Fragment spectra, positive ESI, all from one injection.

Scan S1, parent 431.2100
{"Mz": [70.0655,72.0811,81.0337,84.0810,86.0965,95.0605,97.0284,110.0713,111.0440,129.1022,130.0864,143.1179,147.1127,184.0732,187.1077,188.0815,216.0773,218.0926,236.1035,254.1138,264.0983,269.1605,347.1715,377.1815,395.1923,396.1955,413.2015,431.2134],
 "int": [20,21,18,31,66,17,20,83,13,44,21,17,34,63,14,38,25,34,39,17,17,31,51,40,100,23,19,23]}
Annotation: Candidate ion formulas, none certain: C22H31N4O3S+ 0.13. Losses from the precursor: H2O to 413.2015. Low-mass fragments fit 95.0605 C5H7N2+, 86.0965 C5H12N+, 84.0810 C5H10N+, 72.0811 C4H10N+, 70.0655 C4H8N+. Often a marker: 84.0810 (lysine or pipecolate immonium), 70.0655 (proline immonium); isomers are possible. RT 0.4 min.

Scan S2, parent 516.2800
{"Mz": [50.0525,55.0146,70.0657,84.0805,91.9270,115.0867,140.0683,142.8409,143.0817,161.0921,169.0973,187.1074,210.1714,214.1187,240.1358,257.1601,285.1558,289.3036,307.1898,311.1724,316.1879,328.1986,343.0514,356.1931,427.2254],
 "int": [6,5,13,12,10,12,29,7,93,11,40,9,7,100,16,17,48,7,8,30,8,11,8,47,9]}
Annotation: Low-mass fragments fit 115.0867 C5H11N2O+, 84.0805 C5H10N+, 70.0657 C4H8N+. RT 0.4 min.

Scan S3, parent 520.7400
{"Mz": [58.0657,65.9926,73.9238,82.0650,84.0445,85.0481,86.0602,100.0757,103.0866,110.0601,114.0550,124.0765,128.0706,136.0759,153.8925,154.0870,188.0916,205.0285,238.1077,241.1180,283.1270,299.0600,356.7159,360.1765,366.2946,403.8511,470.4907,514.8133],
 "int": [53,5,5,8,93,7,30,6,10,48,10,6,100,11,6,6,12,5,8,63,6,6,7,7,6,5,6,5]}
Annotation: Low-mass fragments fit 154.0870 C8H12NO2+, 124.0765 C7H10NO+, 114.0550 C5H8NO2+, 103.0866 C4H11N2O+, 86.0602 C4H8NO+, 84.0445 C4H6NO+, 82.0650 C5H8N+, 58.0657 C3H8N+. Often a marker: 84.0445 (glutamate or glutamine fragment); isomers are possible. RT 0.5 min.

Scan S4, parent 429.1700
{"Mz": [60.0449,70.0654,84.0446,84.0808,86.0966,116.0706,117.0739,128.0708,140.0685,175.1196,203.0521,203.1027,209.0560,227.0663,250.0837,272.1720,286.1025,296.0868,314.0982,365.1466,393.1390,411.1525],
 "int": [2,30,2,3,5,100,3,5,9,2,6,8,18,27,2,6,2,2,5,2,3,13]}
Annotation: Low-mass fragments fit 116.0706 C5H10NO2+, 86.0966 C5H12N+, 70.0654 C4H8N+. Often a marker: 70.0654 (proline immonium); isomers are possible. RT 0.5 min.

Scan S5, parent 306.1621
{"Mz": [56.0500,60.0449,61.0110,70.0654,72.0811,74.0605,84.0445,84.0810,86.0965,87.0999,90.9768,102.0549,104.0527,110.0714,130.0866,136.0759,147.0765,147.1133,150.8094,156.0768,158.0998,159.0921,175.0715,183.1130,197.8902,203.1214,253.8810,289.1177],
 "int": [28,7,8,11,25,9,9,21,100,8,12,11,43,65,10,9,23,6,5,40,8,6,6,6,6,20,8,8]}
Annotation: Low-mass fragments fit 102.0549 C4H8NO2+, 86.0965 C5H12N+, 84.0810 C5H10N+, 84.0445 C4H6NO+, 74.0605 C3H8NO+, 72.0811 C4H10N+, 70.0654 C4H8N+, 60.0449 C2H6NO+, 56.0500 C3H6N+. Often a marker: 86.0965 (leucine or isoleucine immonium), 84.0810 (lysine or pipecolate immonium); isomers are possible. RT 0.6 min.

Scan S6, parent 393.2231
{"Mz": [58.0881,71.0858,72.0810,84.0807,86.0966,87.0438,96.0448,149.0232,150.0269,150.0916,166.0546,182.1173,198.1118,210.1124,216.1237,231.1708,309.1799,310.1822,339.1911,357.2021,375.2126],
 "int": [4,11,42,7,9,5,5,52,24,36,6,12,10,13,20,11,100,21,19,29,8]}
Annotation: Losses from the precursor: 2 H2O to 357.2021, 3 H2O to 339.1911, C6H10O5 to 231.1708. Low-mass fragments fit 96.0448 C5H6NO+, 86.0966 C5H12N+, 84.0807 C5H10N+, 72.0810 C4H10N+, 71.0858 C5H11+. RT 1.2 min.

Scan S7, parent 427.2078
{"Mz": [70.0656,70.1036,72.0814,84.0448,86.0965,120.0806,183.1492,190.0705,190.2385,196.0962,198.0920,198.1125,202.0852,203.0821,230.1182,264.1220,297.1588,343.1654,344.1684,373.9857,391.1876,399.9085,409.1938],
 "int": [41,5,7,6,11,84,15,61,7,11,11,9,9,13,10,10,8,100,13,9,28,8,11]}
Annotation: Ion formula probably C20H31N2O8+. A better scan would help confirm this. RT 1.4 min.
Peak formulas, by exact mass: 70.0656 = C4H8N+; 72.0814 = C4H10N+; 84.0448 = C4H6NO+; 86.0965 = C5H12N+; 120.0806 = C8H10N+; 183.1492 = C10H19N2O+; 190.0705 = C7H12NO5+; 196.0962 = C10H14NO3+; 198.0920 = C13H12NO+; 198.1125 = C10H16NO3+; 202.0852 = C12H12NO2+; 203.0821 = C11H11N2O2+; 230.1182 = C14H16NO2+; 264.1220 = C14H18NO4+; 297.1588 = C18H21N2O2+; 343.1654 = C19H23N2O4+ (loss of CH8O4); 391.1876 = C20H27N2O6+ (loss of 2 H2O)

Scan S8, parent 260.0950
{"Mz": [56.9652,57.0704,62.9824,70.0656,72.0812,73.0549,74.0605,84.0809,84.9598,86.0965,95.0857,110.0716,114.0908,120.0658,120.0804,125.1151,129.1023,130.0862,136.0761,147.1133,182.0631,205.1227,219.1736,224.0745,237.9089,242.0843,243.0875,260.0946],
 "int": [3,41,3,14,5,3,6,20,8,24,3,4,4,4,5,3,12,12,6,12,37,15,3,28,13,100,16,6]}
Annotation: Ion formula probably C11H18NO4S+. RT 1.4 min.
Peak formulas, by exact mass: 57.0704 = C4H9+; 70.0656 = C4H8N+; 72.0812 = C4H10N+; 74.0605 = C3H8NO+; 84.0809 = C5H10N+; 86.0965 = C5H12N+; 120.0658 = C4H10NO3+; 120.0804 = C8H10N+; 130.0862 = C6H12NO2+; 136.0761 = C8H10NO+; 182.0631 = C9H12NOS+ (loss of C2H6O3); 224.0745 = C11H14NO2S+ (loss of 2 H2O); 242.0843 = C11H16NO3S+ (loss of H2O); 260.0946 = precursor

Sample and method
Organism: Mus musculus
Instrument: Q Exactive
Preparation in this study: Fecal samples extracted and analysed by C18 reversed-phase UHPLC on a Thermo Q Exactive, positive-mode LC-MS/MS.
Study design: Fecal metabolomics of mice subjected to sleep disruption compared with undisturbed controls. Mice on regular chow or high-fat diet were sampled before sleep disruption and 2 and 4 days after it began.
Sample metadata: material: feces; latitude and longitude as deposited: 42.06 N, 87.67 W; treatment: sleep disruption; method: C18 RP UHPLC, Q Exactive, positive mode; medium: high-fat diet; time: before sleep disruption; strain: C57BL/6N
Dataset: ONR MouseStudy
